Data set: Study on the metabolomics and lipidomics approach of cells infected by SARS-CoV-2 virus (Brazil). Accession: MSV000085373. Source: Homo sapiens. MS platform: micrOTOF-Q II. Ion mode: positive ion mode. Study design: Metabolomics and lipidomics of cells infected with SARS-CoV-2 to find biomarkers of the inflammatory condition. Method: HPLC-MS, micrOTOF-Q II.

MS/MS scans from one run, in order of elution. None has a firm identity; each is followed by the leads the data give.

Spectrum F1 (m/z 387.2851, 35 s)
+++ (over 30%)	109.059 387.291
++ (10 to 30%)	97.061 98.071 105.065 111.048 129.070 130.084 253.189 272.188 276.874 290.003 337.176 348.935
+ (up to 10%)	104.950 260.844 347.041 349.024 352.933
Ion formula probably C25H39O3+. A better scan would help confirm this. Some main peaks are unassigned, so the spectrum may be mixed.

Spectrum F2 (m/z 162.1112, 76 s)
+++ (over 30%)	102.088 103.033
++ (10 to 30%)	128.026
Composition C7H16NO3+; not identified further. Some main peaks are unassigned, so the spectrum may be mixed.

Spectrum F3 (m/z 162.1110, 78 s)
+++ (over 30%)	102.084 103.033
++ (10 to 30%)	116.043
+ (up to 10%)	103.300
Composition C7H16NO3+; not identified further. Some main peaks are unassigned, so the spectrum may be mixed.

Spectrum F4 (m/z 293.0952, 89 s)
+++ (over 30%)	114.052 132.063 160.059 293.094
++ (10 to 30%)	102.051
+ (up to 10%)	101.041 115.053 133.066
Composition C10H17N2O8+; not identified further. A better scan would help confirm this.

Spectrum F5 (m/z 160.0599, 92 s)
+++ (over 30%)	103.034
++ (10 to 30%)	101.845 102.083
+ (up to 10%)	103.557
Ion formula probably C6H10NO4+. A better scan would help confirm this. Some main peaks are unassigned, so the spectrum may be mixed.

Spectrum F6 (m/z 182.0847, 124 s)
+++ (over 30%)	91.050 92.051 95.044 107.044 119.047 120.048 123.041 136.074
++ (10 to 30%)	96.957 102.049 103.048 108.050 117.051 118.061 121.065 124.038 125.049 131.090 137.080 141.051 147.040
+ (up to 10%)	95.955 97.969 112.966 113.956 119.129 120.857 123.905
No formula scored well. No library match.

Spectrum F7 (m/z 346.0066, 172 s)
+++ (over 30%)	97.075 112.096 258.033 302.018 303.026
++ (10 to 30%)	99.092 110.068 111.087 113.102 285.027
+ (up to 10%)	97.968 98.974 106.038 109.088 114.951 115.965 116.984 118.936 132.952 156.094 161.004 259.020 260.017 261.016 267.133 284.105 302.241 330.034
Losses from the precursor: CO2 to 302.018. Fragments with one fitting formula: 99.092 C5H11N2+, 97.075 C5H9N2+. No formula scored well. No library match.

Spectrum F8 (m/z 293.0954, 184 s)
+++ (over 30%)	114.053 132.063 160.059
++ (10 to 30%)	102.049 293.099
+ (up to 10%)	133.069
Composition C10H17N2O8+; not identified further. A better scan would help confirm this.

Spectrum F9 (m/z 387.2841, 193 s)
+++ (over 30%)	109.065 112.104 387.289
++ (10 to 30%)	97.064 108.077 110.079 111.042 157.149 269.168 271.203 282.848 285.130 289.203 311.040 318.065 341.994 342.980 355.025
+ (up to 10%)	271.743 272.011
Ion formula probably C25H39O3+. A better scan would help confirm this. Some main peaks are unassigned, so the spectrum may be mixed.

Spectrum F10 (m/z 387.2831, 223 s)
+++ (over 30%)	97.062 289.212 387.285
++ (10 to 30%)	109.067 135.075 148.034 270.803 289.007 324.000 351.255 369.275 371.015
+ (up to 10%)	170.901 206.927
Ion formula probably C25H39O3+. A better scan would help confirm this. Some main peaks are unassigned, so the spectrum may be mixed.

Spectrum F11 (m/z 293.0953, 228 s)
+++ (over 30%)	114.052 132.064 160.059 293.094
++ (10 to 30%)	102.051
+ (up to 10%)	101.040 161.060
Ion formula probably C10H17N2O8+. A better scan would help confirm this.

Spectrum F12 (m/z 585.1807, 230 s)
+++ (over 30%)	293.099
++ (10 to 30%)	132.064 294.106 [C13H16N3O5+]
+ (up to 10%)	114.049 375.922
Ion formula probably C20H33N4O16+. A better scan would help confirm this.
Ranked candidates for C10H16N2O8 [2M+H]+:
  EDTA, O=C(O)CN(CCN(CC(=O)O)CC(=O)O)CC(=O)O 30%
  not listed 70%

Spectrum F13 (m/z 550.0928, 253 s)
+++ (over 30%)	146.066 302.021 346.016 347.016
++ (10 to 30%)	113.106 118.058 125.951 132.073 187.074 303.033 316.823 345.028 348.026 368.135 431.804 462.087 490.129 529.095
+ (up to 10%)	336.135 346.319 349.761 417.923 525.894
Losses from the precursor: C8H13NO5 to 347.016. Fragments with one fitting formula: 113.106 C6H13N2+. No formula scored well. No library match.

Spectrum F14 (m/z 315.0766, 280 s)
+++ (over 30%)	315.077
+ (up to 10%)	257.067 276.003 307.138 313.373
Ion formula probably C10H16N2NaO8+.

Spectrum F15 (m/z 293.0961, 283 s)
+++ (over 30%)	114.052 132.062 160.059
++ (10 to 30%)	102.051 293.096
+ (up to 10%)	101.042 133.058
Ion formula probably C10H17N2O8+. A better scan would help confirm this.
